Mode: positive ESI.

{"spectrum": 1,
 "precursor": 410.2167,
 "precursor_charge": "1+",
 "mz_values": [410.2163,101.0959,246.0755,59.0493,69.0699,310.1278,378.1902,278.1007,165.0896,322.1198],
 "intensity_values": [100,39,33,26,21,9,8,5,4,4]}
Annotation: Precursor loses CH4O to 378.1902. By mass alone: 101.0959 C6H13O+, 69.0699 C5H9+, 59.0493 C3H7O+. Observed at 3.5 min.

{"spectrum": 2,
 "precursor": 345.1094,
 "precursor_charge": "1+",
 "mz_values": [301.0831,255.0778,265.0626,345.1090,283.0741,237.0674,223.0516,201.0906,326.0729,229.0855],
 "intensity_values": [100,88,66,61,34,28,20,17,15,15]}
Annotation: Likely metal adduct ion. Confidence 0.55. Observed at 3.5 min.

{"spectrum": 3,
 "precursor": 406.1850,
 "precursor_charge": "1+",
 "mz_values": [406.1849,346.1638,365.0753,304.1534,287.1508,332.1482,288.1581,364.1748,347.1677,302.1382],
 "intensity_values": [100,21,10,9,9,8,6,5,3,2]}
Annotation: C21H28NO7+; most likely C21H27NO7 as [M+H]+. No structure assigned. Confidence 0.83. Observed at 3.5 min.
Chance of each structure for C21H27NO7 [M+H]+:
- Clivoline, C=CC1=CC(C)C(C)(OC(C)=O)C(=O)OCC2=CCN(C)CCC(OC1=O)C2=O, p=0.10
- none of these, p=0.90
Assigned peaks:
- m/z 406.1849 precursor
- m/z 364.1748 C19H26NO6+ loss of C2H2O
- m/z 346.1638 C19H24NO5+ loss of C2H4O2
- m/z 332.1482 C18H22NO5+ loss of C3H6O2
- m/z 304.1534 C17H22NO4+
- m/z 302.1382 C17H20NO4+
- m/z 288.1581 C17H22NO3+
- m/z 287.1508 C17H21NO3+•

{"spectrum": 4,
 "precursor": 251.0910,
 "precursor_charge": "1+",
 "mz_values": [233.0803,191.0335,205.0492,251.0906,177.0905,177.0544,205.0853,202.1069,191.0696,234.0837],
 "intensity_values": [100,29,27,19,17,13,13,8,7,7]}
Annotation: [M+H]+ of C13H14O5; a weak lead is COc1cc(O)c2c(=O)oc(CC(C)O)cc2c1 or something close to it. Confidence 0.50. Observed at 3.5 min.
Chance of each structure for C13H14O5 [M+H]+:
- Citrinin, CC1=C2C(=COC(C)C2C)C(=O)C(C(=O)O)=C1O, p=0.29
- COc1cc(O)c2c(=O)oc(CC(C)O)cc2c1, p=0.22
- none of these, p=0.49
Assigned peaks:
- m/z 251.0906 precursor
- m/z 233.0803 C13H13O4+ loss of H2O
- m/z 205.0853 C12H13O3+ loss of CH2O2
- m/z 205.0492 C11H9O4+ loss of C2H6O
- m/z 191.0696 C11H11O3+ loss of C2H4O2
- m/z 191.0335 C10H7O4+ loss of C3H8O
- m/z 177.0905 C11H13O2+ loss of C2H2O3
- m/z 177.0544 C10H9O3+ loss of C3H6O2

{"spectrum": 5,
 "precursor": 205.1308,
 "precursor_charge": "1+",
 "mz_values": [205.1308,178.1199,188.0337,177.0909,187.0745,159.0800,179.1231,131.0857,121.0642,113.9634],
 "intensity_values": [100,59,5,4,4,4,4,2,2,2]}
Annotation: Best ion formula, uncertain: C10H18N2NaO+. Confidence 0.85. Observed at 3.5 min.
Assigned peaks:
- m/z 205.1308 precursor
- m/z 178.1199 C9H17NNaO+ loss of HCN

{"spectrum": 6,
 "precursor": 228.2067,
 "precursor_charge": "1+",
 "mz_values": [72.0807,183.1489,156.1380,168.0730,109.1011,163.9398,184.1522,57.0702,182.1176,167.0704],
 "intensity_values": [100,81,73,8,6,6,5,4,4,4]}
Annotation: The ion is C12H26N3O+. A better scan would help confirm this. Confidence 0.94. Observed at 3.5 min.
Assigned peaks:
- m/z 183.1489 C10H19N2O+ loss of C2H7N
- m/z 156.1380 C9H18NO+ loss of C3H8N2
- m/z 109.1011 C8H13+
- m/z 72.0807 C4H10N+
- m/z 57.0702 C4H9+

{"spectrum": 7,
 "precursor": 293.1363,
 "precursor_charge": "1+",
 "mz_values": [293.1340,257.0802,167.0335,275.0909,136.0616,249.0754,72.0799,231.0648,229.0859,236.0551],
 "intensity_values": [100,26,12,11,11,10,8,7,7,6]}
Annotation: By mass alone: 136.0616 C5H6N5+, 72.0799 C4H10N+. Commonly read as 136.0616 (protonated adenine), though other structures fit. Observed at 3.5 min.

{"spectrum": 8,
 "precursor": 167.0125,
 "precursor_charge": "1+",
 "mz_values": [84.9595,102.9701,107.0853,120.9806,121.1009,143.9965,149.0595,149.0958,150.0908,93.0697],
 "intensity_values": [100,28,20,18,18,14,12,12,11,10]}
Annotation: Likely inorganic or metal-containing ion. A better scan would help confirm this. Confidence 0.78. Observed at 3.5 min.

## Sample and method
Source: Alternaria
Instrument: Q Exactive
Material: fungal culture extract
Method: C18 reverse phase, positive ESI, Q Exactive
Time: 3 weeks
Extract: ethyl acetate
Project: Chemical and Genetic Fungal Diversity
